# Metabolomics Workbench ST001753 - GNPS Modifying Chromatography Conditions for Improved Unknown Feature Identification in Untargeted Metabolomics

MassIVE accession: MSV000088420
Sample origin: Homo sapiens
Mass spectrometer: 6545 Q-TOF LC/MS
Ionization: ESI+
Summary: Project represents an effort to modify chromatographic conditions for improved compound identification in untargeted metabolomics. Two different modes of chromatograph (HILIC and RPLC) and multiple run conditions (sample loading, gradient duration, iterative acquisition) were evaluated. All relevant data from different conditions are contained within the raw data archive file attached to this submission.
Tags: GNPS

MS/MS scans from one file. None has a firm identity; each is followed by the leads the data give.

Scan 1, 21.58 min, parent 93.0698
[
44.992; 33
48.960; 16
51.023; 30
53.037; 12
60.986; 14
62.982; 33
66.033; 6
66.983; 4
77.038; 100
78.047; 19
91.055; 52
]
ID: Best ion formula, uncertain: C7H9+. The call may need more than this one scan.

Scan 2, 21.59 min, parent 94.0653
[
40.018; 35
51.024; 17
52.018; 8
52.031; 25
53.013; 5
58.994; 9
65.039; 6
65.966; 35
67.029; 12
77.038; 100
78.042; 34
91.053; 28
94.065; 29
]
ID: Best ion formula, uncertain: C6H8N+.
Peak formulas, by exact mass: 94.065 precursor; 77.038 C6H5+ (NH3 lost); 65.039 C5H5+ (CH3N lost); 52.018 C3H2N+ (C3H6 lost); 40.018 C2H2N+ (C4H6 lost)
Chance of each structure for C6H7N [M+H]+: Aniline, Nc1ccccc1 44%; other 56%

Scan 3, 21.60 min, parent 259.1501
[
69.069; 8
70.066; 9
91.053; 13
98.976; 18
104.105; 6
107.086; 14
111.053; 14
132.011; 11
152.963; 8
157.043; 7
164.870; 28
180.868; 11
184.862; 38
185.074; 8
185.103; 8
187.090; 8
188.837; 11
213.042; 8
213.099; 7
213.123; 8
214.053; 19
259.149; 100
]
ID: Small ions: 107.086 C8H11+.

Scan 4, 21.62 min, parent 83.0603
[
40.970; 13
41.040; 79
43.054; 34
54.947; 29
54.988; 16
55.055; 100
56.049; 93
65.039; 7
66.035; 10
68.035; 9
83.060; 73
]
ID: Best ion formula, uncertain: C4H7N2+. The call may need more than this one scan.

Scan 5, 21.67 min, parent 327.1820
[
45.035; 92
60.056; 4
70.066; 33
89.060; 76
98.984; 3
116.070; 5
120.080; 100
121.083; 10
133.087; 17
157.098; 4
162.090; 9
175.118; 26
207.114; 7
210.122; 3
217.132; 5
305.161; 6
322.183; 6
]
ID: Small ions: 120.080 C8H10N+, 116.070 C5H10NO2+, 89.060 C4H9O2+, 70.066 C4H8N+. Possible markers: 120.080 (phenylalanine immonium), 89.060 (polyethylene glycol unit), 70.066 (proline immonium).

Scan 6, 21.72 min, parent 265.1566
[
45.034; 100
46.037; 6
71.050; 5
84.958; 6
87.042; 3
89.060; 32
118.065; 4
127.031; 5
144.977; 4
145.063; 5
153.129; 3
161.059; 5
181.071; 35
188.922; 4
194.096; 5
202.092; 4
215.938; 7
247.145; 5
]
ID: Small ions: 89.060 C4H9O2+, 45.034 C2H5O+. Possible markers: 89.060 (polyethylene glycol unit).

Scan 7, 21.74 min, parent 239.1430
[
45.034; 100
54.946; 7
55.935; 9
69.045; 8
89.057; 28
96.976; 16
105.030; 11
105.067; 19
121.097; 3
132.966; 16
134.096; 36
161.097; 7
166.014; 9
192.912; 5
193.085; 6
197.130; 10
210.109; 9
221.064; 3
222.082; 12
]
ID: Small ions: 45.034 C2H5O+.

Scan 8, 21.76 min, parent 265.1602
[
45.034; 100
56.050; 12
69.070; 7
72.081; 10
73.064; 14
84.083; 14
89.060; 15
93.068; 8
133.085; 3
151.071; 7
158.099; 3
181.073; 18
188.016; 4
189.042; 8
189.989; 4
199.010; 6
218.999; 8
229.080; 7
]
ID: Small ions: 89.060 C4H9O2+, 72.081 C4H10N+, 69.070 C5H9+, 56.050 C3H6N+, 45.034 C2H5O+.

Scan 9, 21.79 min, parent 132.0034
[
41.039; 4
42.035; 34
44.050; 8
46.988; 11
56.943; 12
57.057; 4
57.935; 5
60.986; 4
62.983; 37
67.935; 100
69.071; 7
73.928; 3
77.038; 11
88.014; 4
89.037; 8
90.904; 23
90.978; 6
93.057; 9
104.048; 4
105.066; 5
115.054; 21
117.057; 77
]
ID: Likely inorganic or metal-containing ion. A better scan would help confirm this.

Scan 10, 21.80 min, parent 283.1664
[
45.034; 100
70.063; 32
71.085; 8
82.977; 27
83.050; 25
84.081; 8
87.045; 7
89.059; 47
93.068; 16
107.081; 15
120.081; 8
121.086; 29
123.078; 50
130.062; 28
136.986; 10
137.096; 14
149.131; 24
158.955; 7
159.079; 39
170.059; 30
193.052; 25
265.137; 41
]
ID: Small ions: 137.096 C9H13O+, 121.086 C5H13O3+, 120.081 C8H10N+, 107.081 C3H11N2O2+, 89.059 C4H9O2+, 84.081 C5H10N+, 83.050 C5H7O+, 71.085 C5H11+, 45.034 C2H5O+. Possible markers: 89.059 (polyethylene glycol unit).

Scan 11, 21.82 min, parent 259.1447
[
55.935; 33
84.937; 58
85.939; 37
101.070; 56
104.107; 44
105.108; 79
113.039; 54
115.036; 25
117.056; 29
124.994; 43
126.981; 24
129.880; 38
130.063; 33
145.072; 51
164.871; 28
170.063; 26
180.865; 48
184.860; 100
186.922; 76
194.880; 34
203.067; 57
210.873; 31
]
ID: Small ions: 113.039 C9H5+, 104.107 C5H14NO+. Possible markers: 104.107 (choline).

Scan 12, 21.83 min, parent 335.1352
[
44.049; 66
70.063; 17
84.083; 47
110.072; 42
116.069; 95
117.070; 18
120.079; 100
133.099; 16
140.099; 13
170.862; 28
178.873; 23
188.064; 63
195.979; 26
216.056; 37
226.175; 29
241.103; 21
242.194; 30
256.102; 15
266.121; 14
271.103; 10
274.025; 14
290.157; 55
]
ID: Best ion formula, uncertain: C18H20N2NaO3+.

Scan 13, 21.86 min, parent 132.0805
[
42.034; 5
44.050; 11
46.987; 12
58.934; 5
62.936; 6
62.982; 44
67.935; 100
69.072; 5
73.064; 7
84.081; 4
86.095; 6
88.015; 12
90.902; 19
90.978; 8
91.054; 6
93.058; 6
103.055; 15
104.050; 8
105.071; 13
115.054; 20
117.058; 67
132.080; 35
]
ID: Best ion formula, uncertain: C9H10N+. The call may need more than this one scan. Some main peaks are unassigned, so the spectrum may be mixed.

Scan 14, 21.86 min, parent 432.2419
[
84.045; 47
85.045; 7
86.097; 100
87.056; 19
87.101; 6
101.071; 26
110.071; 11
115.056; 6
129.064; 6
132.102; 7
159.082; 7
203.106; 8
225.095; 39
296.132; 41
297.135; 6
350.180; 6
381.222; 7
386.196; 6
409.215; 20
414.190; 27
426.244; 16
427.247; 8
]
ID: Small ions: 132.102 C6H14NO2+, 110.071 C5H8N3+, 101.071 C4H9N2O+, 87.056 C3H7N2O+, 86.097 C5H12N+, 84.045 C4H6NO+. Possible markers: 86.097 (leucine or isoleucine immonium), 84.045 (glutamate or glutamine fragment).

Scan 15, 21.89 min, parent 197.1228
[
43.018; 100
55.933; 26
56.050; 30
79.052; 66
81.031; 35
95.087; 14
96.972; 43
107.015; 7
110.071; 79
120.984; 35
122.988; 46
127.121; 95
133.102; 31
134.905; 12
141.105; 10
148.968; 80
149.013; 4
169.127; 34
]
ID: Unknown.

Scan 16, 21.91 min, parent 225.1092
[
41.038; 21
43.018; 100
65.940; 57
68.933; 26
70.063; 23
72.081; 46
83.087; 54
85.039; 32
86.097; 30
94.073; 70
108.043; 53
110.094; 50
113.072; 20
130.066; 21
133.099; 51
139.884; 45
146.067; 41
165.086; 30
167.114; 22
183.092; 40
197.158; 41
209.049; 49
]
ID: Small ions: 43.018 C2H3O+, 41.038 C3H5+.

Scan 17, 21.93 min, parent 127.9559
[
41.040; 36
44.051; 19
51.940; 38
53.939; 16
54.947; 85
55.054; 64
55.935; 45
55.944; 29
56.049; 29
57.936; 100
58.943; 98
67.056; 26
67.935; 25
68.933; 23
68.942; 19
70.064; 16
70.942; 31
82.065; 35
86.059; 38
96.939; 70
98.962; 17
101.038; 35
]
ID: Likely inorganic or metal-containing ion.

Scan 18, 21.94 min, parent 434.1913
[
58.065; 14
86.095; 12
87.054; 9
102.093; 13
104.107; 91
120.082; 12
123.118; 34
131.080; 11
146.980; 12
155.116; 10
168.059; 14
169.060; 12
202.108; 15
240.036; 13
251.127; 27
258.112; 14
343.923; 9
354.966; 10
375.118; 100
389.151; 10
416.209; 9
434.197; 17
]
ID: Precursor loses C3H9N to 375.118. Small ions: 104.107 C5H14NO+, 58.065 C3H8N+. Possible markers: 104.107 (choline).

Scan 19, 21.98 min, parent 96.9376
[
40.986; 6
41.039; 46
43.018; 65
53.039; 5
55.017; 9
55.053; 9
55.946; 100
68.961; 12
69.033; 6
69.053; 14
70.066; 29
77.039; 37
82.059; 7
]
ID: Unknown.

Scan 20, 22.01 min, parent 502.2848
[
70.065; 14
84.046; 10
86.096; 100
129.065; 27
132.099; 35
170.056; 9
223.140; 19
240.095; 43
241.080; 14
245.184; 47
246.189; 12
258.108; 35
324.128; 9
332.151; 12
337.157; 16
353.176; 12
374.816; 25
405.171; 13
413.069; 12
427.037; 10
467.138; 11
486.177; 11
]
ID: Small ions: 170.056 C6H8N3O3+, 129.065 C5H9N2O2+, 86.096 C5H12N+, 70.065 C4H8N+. Possible markers: 86.096 (leucine or isoleucine immonium).

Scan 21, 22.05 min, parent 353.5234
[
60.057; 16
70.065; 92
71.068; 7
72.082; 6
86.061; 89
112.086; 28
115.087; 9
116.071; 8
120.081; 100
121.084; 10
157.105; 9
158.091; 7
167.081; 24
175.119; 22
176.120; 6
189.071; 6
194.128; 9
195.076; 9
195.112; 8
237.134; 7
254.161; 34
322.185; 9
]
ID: Small ions: 120.081 C8H10N+, 116.071 C5H10NO2+, 115.087 C5H11N2O+, 112.086 C5H10N3+, 86.061 C4H8NO+, 70.065 C4H8N+. Possible markers: 120.081 (phenylalanine immonium), 70.065 (proline immonium).

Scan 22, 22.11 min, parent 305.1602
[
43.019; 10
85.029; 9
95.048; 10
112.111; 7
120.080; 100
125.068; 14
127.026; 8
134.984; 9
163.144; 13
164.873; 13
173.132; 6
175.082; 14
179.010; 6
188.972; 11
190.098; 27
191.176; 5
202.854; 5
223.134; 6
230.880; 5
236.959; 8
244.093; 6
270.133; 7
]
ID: Small ions: 120.080 C8H10N+, 85.029 C4H5O2+. Possible markers: 120.080 (phenylalanine immonium). Tentative formulas, best first: C15H21N4O3+, score 0.16.
